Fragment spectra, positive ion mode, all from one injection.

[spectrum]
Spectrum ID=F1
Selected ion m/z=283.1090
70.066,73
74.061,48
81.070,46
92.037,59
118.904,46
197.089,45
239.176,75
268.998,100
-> Tentative composition C16H15N2O3+. A better scan would help confirm this. Elutes at 6.8 min.

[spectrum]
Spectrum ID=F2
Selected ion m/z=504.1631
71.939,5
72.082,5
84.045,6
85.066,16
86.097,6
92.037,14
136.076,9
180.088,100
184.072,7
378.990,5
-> Small ions: 136.076 C8H10NO+, 85.066 C5H9O+, 84.045 C4H6NO+. Elutes at 6.9 min.

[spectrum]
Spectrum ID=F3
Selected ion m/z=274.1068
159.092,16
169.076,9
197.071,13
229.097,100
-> Unknown. Elutes at 7.0 min.

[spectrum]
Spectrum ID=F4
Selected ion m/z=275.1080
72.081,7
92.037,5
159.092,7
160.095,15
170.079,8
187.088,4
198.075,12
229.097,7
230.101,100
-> Small ions: 72.081 C4H10N+. Elutes at 7.0 min.

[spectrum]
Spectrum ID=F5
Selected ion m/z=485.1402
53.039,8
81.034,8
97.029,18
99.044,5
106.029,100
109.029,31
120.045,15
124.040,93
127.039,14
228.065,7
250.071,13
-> Ranked ion formulas (unconfirmed): C20H25N2O12+, score 0.75. The first would be C20H24N2O12 as [M+H]+. If C20H25N2O12+: fragment formulas: 250.071 C12H12NO5+, 228.065 C13H10NO3+, 127.039 C6H7O3+, 124.040 C6H6NO2+, 120.045 C7H6NO+, 109.029 C6H5O2+, 106.029 C6H4NO+, 99.044 C5H7O2+, 97.029 C5H5O2+, 81.034 C5H5O+, 53.039 C4H5+. Elutes at 7.2 min.

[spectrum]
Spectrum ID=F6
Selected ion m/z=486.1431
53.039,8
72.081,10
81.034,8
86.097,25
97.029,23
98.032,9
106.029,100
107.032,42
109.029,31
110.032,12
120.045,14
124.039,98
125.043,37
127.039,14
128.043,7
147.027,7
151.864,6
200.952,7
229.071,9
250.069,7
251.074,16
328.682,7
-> Small ions: 127.039 C6H7O3+, 124.039 C6H6NO2+, 109.029 C6H5O2+, 97.029 C5H5O2+, 86.097 C5H12N+, 81.034 C5H5O+, 72.081 C4H10N+, 53.039 C4H5+. Elutes at 7.2 min.

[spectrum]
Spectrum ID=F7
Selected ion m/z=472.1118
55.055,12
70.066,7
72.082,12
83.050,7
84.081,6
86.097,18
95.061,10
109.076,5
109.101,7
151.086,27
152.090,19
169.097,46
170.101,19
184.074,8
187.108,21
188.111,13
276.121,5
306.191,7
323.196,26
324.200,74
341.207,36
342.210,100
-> Small ions: 109.101 C8H13+, 95.061 C5H7N2+, 86.097 C5H12N+, 84.081 C5H10N+, 83.050 C5H7O+, 72.082 C4H10N+, 70.066 C4H8N+. Elutes at 7.3 min.

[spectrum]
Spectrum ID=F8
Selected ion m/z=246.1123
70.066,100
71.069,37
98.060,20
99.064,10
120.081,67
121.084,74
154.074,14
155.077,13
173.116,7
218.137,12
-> Tentative composition C14H16NO3+. Elutes at 7.3 min.
Fragment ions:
  70.066 = C4H8N+
  98.060 = C5H8NO+
  120.081 = C8H10N+

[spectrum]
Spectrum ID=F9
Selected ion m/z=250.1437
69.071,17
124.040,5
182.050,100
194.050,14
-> Tentative composition C14H20NO3+. This spectrum alone may not be enough to confirm it. Much of the strong signal is not assigned to this ion. Elutes at 7.4 min.

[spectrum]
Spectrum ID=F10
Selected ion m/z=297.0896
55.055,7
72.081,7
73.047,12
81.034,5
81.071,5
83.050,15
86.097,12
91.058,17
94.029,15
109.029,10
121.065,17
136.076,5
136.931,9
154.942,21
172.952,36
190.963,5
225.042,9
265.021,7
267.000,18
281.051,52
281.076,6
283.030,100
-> Small ions: 121.065 C8H9O+, 109.029 C6H5O2+, 94.029 C5H4NO+, 86.097 C5H12N+, 83.050 C5H7O+, 81.034 C5H5O+, 72.081 C4H10N+, 55.055 C4H7+. Elutes at 7.4 min.

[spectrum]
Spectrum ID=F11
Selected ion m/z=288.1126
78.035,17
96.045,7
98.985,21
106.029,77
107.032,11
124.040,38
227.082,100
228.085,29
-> Small ions: 124.040 C6H6NO2+, 96.045 C5H6NO+, 78.035 C5H4N+. Elutes at 7.5 min.

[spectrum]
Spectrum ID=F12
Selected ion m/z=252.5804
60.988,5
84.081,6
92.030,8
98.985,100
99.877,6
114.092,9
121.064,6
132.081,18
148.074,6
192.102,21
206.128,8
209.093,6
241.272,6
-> No confident match or formula. Elutes at 7.5 min.

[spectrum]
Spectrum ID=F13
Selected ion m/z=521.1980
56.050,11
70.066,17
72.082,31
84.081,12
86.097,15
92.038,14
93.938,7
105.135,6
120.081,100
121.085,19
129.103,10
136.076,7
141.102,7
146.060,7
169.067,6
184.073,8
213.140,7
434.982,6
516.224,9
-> Small ions: 129.103 C6H13N2O+, 120.081 C8H10N+, 86.097 C5H12N+, 84.081 C5H10N+, 72.082 C4H10N+, 70.066 C4H8N+. Elutes at 7.5 min.

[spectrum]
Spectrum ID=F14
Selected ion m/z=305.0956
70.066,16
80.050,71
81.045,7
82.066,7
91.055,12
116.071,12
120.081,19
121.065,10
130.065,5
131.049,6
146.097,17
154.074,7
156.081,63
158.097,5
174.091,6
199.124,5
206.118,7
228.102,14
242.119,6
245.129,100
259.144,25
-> Ranked ion formulas (unconfirmed): C15H17N2O3S+, score 0.77. The first would be C15H16N2O3S as [M+H]+. If C15H17N2O3S+: peaks explained: 245.129 C14H17N2O2+, 242.119 C15H16NO2+, 228.102 C14H14NO2+, 206.118 C12H16NO2+, 199.124 C13H15N2+, 174.091 C11H12NO+, 158.097 C11H12N+, 156.081 C11H10N+, 146.097 C10H12N+, 131.049 C9H7O+, 130.065 C9H8N+, 121.065 C8H9O+, 120.081 C8H10N+, 116.071 C5H10NO2+, 91.055 C7H7+, 82.066 C5H8N+, 81.045 C4H5N2+, 80.050 C5H6N+, 70.066 C4H8N+. Elutes at 7.6 min.

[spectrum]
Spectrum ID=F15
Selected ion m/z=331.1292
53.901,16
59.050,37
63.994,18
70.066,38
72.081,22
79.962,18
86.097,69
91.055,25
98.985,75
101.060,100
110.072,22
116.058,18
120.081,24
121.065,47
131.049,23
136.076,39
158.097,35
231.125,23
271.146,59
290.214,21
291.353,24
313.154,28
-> Small ions: 158.097 C11H12N+, 136.076 C8H10NO+, 121.065 C8H9O+, 120.081 C8H10N+, 110.072 C5H8N3+, 101.060 C5H9O2+, 91.055 C7H7+, 86.097 C5H12N+, 72.081 C4H10N+, 70.066 C4H8N+. Elutes at 7.6 min.

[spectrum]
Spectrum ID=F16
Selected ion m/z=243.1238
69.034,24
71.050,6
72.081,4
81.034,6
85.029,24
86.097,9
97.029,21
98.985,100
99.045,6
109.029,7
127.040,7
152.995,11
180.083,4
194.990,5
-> Small ions: 127.040 C6H7O3+, 109.029 C6H5O2+, 99.045 C5H7O2+, 97.029 C5H5O2+, 86.097 C5H12N+, 85.029 C4H5O2+, 81.034 C5H5O+, 71.050 C4H7O+. Elutes at 7.6 min.

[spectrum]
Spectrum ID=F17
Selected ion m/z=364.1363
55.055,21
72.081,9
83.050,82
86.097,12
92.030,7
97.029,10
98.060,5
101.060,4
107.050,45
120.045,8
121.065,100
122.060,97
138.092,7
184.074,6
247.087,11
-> Small ions: 138.092 C8H12NO+, 122.060 C7H8NO+, 121.065 C8H9O+, 107.050 C7H7O+, 97.029 C5H5O2+, 86.097 C5H12N+, 83.050 C5H7O+, 72.081 C4H10N+. Ranked ion formulas (unconfirmed): C22H22NO2S+, score 0.49; C16H23NNaO7+, score 0.29. Elutes at 7.7 min.

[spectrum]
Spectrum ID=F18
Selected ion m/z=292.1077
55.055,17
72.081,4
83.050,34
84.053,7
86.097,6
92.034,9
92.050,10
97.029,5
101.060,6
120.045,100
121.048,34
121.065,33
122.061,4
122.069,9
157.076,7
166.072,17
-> Small ions: 157.076 C10H9N2+, 121.065 C8H9O+, 101.060 C5H9O2+, 97.029 C5H5O2+, 92.050 C6H6N+, 86.097 C5H12N+, 83.050 C5H7O+. Elutes at 7.7 min.

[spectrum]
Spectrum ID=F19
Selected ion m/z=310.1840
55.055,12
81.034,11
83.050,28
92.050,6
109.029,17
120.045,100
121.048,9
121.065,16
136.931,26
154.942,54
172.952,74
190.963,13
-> Small ions: 121.065 C8H9O+, 109.029 C6H5O2+, 92.050 C6H6N+, 83.050 C5H7O+, 81.034 C5H5O+. Elutes at 7.7 min.

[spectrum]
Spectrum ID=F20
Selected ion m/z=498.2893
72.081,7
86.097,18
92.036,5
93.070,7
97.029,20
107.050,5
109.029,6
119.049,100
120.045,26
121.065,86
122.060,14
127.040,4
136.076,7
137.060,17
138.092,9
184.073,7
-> Small ions: 138.092 C8H12NO+, 136.076 C8H10NO+, 122.060 C7H8NO+, 121.065 C8H9O+, 97.029 C5H5O2+, 93.070 C7H9+, 86.097 C5H12N+, 72.081 C4H10N+. Ranked ion formulas (unconfirmed): C22H44NO11+, score 0.33. Elutes at 7.7 min.

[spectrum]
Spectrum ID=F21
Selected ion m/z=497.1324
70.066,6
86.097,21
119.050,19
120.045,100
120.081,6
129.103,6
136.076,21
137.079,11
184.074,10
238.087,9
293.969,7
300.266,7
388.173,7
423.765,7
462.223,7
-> Small ions: 136.076 C8H10NO+, 120.081 C8H10N+, 86.097 C5H12N+. Elutes at 7.9 min.

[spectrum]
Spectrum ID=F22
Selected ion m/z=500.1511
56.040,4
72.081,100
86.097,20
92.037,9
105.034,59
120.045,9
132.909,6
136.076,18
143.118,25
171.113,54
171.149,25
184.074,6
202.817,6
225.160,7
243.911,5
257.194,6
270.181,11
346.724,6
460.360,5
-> Small ions: 143.118 C7H15N2O+, 136.076 C8H10NO+, 86.097 C5H12N+, 72.081 C4H10N+. Elutes at 7.9 min.

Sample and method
Source: Caenorhabditis elegans
Acquired on: Q Exactive HF
Method: MS2 acquisition: prm
Genotype: wild type (N2)
Material: worm body (endo-metabolome)
Dataset: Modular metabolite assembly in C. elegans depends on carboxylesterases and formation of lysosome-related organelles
Tags: metabolomics, C. elegans, carboxylesterase, biosynthesis, Lysosome related organelles, Gut granules
MassIVE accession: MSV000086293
